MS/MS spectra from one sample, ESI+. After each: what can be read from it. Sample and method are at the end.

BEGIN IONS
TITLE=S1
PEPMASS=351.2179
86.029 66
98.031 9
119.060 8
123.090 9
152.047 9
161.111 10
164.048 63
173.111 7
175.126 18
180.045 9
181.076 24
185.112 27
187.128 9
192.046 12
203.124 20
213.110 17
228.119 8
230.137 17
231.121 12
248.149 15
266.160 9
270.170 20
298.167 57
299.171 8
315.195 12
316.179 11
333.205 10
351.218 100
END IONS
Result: Mass differences fit H2O to 333.205, H2O + NH3 to 316.179, 2 H2O to 315.195. Low-mass fragments fit 119.060 C7H7N2+. Elutes at 2.9 min.

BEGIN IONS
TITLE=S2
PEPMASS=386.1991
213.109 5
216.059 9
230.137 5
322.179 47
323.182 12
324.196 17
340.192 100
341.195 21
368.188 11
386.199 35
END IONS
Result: Mass differences fit H2O to 368.188, CH2O2 to 340.192. Elutes at 2.9 min.

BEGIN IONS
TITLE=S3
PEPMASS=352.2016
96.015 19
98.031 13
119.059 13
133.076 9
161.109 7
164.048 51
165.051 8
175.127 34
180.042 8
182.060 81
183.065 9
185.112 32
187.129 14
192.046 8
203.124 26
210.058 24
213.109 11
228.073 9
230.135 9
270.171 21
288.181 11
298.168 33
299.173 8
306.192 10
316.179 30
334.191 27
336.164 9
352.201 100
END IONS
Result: Mass differences fit H2O to 334.191, 2 H2O to 316.179. Low-mass fragments fit 133.076 C8H9N2+. Elutes at 3.1 min.

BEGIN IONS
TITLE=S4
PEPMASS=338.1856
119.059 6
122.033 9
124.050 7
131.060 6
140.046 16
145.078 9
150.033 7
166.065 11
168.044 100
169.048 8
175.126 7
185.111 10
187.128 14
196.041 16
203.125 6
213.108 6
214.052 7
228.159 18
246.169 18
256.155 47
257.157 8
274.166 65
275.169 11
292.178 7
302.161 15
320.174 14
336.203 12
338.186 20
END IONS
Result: Mass differences fit H2O to 320.174. Low-mass fragments fit 131.060 C8H7N2+. Elutes at 3.1 min.

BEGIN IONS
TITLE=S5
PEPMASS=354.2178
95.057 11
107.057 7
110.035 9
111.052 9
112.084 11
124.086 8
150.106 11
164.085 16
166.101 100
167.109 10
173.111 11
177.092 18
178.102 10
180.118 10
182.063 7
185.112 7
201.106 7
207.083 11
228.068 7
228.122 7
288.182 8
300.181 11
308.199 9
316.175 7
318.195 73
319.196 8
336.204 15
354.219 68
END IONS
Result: Mass differences fit 2 H2O to 318.195. Low-mass fragments fit 124.086 C6H10N3+, 110.035 C4H4N3O+. Elutes at 3.2 min.

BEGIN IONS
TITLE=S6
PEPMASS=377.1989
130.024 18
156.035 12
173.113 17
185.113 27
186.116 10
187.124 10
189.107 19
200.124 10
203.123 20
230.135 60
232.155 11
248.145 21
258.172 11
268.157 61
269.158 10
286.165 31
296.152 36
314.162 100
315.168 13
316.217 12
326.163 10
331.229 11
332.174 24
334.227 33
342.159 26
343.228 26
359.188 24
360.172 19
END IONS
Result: Mass differences fit NH3 to 360.172, H2O to 359.188. Elutes at 3.3 min.

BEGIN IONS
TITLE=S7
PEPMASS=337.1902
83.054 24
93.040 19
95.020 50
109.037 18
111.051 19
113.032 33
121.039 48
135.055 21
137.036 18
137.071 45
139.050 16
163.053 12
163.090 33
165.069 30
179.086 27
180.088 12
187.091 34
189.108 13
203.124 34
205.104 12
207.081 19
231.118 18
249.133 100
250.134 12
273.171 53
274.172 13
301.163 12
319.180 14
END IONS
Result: Mass differences fit H2O to 319.180. Low-mass fragments fit 139.050 C6H7N2O2+. Elutes at 3.3 min.

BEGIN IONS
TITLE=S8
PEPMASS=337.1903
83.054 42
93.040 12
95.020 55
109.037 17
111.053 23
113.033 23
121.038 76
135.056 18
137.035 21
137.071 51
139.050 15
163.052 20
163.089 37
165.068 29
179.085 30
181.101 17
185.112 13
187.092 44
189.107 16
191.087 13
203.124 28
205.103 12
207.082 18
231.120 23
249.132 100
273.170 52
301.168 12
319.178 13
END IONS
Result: Mass differences fit 2 H2O to 301.168. Low-mass fragments fit 139.050 C6H7N2O2+, 137.071 C7H9N2O+. Elutes at 3.4 min.

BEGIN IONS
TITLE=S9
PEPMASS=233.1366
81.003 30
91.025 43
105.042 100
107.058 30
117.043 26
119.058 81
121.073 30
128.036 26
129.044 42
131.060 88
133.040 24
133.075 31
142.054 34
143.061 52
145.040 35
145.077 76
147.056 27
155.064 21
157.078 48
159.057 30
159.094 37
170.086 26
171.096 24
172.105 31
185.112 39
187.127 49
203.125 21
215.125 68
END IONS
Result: Mass differences fit H2O to 215.125, CH2O to 203.125. Elutes at 3.5 min.

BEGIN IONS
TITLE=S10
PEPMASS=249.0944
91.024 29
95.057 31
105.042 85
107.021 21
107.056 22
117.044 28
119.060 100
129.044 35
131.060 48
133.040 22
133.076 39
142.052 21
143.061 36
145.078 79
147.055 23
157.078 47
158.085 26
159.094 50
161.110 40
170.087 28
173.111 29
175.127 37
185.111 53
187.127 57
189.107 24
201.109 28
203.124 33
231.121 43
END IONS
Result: Low-mass fragments fit 119.060 C7H7N2+. Elutes at 3.5 min.

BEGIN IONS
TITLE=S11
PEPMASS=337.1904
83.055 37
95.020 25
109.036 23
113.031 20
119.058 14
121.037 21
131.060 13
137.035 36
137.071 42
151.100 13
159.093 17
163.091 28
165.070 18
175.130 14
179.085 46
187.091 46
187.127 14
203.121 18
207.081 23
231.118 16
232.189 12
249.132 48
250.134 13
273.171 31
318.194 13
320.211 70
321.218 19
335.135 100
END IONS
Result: Low-mass fragments fit 137.071 C7H9N2O+, 131.060 C8H7N2+. Elutes at 3.5 min.

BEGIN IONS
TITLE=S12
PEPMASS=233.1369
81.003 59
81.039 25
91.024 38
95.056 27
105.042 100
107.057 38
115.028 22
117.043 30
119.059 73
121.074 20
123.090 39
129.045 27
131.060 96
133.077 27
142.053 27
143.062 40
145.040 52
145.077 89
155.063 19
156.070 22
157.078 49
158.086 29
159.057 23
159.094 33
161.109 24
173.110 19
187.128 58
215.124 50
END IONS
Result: No annotation. Elutes at 3.6 min.

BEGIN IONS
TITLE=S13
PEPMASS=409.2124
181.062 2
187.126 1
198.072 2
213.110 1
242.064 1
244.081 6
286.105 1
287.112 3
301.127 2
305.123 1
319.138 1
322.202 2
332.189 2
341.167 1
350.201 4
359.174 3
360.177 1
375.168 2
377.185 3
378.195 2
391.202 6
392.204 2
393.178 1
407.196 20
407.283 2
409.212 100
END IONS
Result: Mass differences fit H2O to 391.202, CH4O to 377.185. Formula candidates: C16H33N4O6S+ (score 0.14, explains 68%). Elutes at 3.6 min.

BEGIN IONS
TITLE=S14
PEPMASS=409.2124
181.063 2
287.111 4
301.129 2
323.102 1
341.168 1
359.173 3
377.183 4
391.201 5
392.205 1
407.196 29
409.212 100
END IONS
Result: Mass differences fit H2O to 391.201. Formula candidates: C16H33N4O6S+ (score 0.09, explains 61%). Elutes at 3.6 min.

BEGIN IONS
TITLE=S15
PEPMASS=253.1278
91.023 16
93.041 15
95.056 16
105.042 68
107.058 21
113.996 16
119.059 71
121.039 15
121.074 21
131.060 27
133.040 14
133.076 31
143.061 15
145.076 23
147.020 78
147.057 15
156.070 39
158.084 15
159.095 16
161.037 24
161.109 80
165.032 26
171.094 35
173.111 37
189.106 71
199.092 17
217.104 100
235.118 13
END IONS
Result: Mass differences fit H2O to 235.118. Low-mass fragments fit 145.076 C9H9N2+, 133.076 C8H9N2+, 131.060 C8H7N2+. Elutes at 3.7 min.

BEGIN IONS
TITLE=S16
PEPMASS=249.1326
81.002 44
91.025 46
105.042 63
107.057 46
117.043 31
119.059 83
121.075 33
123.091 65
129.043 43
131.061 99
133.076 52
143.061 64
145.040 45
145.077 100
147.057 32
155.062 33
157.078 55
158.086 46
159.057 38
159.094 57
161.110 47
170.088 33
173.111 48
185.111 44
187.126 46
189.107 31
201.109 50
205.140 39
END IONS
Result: Low-mass fragments fit 123.091 C7H11N2+. Elutes at 3.7 min.

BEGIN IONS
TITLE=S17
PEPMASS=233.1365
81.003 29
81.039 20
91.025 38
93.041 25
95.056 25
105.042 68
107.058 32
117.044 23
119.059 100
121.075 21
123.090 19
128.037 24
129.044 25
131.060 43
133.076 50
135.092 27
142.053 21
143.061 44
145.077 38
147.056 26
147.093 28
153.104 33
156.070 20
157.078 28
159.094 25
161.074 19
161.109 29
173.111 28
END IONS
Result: Low-mass fragments fit 135.092 C8H11N2+, 121.075 C7H9N2+. Elutes at 3.7 min.

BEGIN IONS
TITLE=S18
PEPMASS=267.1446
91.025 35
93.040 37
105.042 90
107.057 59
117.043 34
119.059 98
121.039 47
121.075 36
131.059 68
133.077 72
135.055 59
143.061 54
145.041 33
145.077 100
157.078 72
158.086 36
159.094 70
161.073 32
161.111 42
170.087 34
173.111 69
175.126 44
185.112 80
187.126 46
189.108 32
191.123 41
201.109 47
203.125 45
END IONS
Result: Unassigned. Elutes at 3.7 min.

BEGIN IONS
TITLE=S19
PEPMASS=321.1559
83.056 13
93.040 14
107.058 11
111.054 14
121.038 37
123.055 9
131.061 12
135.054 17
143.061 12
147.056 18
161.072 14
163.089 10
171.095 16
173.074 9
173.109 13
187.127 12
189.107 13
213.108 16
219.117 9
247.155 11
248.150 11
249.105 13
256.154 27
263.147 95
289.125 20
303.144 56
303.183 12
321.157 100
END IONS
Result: Mass differences fit H2O to 303.144, C2H2O3 to 247.155. Elutes at 3.7 min.

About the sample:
Source given for the study: Several mushrooms species
Mass spectrometer: impact HD
Material: mushroom fruiting body tissue
Setting: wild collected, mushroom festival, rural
Extract: methanol
Study: Mount Pisgah Mushrooms 2019 Samples
